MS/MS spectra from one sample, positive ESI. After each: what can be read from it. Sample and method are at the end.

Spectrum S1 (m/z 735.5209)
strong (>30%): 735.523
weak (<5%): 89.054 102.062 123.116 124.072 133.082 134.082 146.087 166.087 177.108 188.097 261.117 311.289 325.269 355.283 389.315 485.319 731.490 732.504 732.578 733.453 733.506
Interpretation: Ion formula probably C37H76NaO12+. Another ion of the same compound would help confirm this. Retention 308 s.

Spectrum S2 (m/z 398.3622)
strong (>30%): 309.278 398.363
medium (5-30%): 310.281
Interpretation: [M]+ of C24H48NO3; a weak lead is CCCCCCCCC=CCCCCCCCC(=O)OCC[N+](C)(C)CCO or something close to it. Class: Fatty Acyls. Estimated probability 0.58. Retention 315 s.
Chance of each structure for C24H48NO3 [M]+: CCCCCCCCC=CCCCCCCCC(=O)OCC[N+](C)(C)CCO, p=58%; other, p=42%
Peak assignments: 398.363: precursor; 309.278: C20H37O2+ loss of C4H11NO

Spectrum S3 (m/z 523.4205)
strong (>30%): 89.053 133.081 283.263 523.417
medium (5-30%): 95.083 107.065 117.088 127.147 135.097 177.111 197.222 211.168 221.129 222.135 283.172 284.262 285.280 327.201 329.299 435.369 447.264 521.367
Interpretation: Likely formula C28H58O8 ([M+H]+, ion C28H59O8+). Retention 318 s.

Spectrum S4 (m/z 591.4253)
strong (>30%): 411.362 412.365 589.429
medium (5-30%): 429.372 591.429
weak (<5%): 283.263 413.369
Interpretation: Likely formula C35H58O7 ([M+H]+, ion C35H59O7+). Estimated probability 0.93. Retention 316 s.
Chance of each structure for C35H58O7 [M+H]+: CCC(CCC(C)C1CCC2C3C(=O)C=C4CC(OC5OC(CO)C(O)C(O)C5O)CCC4(C)C3CCC12C)C(C)C, p=47%; other, p=53%
Peak assignments: 591.429: precursor; 429.372: C29H49O2+ loss of C6H10O5; 411.362: C29H47O+ loss of C6H12O6; 283.263: C18H35O2+

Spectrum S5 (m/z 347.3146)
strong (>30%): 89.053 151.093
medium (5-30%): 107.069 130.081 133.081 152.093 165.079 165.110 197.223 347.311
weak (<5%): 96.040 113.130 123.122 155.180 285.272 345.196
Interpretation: Likely formula C20H42O4 ([M+H]+, ion C20H43O4+). Much of the strong signal is not assigned to this ion. Retention 320 s.

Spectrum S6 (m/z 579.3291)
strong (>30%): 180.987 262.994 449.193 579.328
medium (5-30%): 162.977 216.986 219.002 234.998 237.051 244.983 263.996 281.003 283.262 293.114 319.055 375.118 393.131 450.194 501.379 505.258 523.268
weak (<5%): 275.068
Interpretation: Likely formula C28H51O10P ([M+H]+, ion C28H52O10P+). Another ion of the same compound would help confirm this. Estimated probability 0.76. Retention 317 s.
Peak assignments: 579.328: precursor; 523.268: C24H44O10P+ loss of C4H8; 505.258: C24H42O9P+ loss of C4H10O; 449.193: C20H34O9P+ loss of C8H18O; 393.131: C16H26O9P+ loss of C12H26O; 283.262: C18H35O2+; 281.003: C8H10O9P+; 244.983: C8H6O7P+; 234.998: C7H8O7P+; 219.002: C7H8O6P+; 180.987: C4H6O6P+; 162.977: C4H4O5P+

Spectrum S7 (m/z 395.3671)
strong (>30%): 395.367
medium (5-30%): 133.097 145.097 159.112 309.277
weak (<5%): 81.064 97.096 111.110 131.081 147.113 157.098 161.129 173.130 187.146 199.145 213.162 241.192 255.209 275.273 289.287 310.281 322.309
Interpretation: Ion formula probably C29H47+. A better scan would help confirm this. Retention 313 s.

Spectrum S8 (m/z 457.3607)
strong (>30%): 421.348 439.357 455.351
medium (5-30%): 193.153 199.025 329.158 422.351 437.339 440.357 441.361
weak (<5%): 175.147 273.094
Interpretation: Ion formula probably C30H47O3+. What was isolated is the M+2 isotope of that ion. Estimated probability 0.61. Retention 318 s.

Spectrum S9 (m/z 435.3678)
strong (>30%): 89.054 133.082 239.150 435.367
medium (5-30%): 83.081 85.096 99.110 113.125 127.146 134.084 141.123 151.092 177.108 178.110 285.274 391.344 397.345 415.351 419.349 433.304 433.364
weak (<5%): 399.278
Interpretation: Ion formula probably C24H51O6+. Much of the strong signal is not assigned to this ion. Retention 319 s.

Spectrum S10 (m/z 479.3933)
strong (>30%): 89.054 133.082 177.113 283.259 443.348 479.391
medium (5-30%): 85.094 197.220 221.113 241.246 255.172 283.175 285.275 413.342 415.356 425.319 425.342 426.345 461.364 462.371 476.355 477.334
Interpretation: Likely formula C26H54O7 ([M+H]+, ion C26H55O7+). Much of the strong signal is not assigned to this ion. Retention 319 s.

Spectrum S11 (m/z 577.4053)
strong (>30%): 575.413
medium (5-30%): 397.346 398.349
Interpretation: Ion formula probably C34H57O7+. A better scan would help confirm this. Much of the strong signal is not assigned to this ion. Retention 307 s.

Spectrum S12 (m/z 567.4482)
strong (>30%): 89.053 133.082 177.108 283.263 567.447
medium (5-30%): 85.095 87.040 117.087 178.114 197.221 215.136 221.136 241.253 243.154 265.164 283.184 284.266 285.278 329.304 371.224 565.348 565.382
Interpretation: Likely formula C30H62O9 ([M+H]+, ion C30H63O9+). Much of the strong signal is not assigned to this ion. Retention 317 s.

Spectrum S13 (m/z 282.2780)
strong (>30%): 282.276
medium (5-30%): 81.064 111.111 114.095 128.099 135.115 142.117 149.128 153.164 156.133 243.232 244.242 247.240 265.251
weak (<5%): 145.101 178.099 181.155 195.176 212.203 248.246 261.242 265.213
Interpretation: Ion formula probably C18H36NO+. Retention 314 s.

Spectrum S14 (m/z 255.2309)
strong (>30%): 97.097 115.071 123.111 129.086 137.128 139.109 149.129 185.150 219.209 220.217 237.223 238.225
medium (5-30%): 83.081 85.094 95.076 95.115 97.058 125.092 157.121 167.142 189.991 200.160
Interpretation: Ion formula C16H31O2+; adduct and structure open. Much of the strong signal is not assigned to this ion. Retention 313 s.

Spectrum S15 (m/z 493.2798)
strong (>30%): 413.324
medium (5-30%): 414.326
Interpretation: Likely CCCCCCCCCCCCCCOCCOCCOCCOCCOS(=O)(=O)O or a close isomer (C22H46O8S, [M+Na]+). Class: Organic sulfuric acids and derivatives. Estimated probability 0.74. Retention 316 s.
Chance of each structure for C22H46O8S [M+Na]+: CCCCCCCCCCCCCCOCCOCCOCCOCCOS(=O)(=O)O, p=74%; other, p=26%
Peak assignments: 413.324: C22H46NaO5+ loss of SO3

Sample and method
Organism or sample type: Homo sapiens
Mass spectrometer: maXis
Study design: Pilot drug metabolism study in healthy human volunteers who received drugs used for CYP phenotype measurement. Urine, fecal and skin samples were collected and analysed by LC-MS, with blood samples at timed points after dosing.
Sample metadata: clinical group: healthy; material: skin
Dataset: DrugMetabolism
Tags: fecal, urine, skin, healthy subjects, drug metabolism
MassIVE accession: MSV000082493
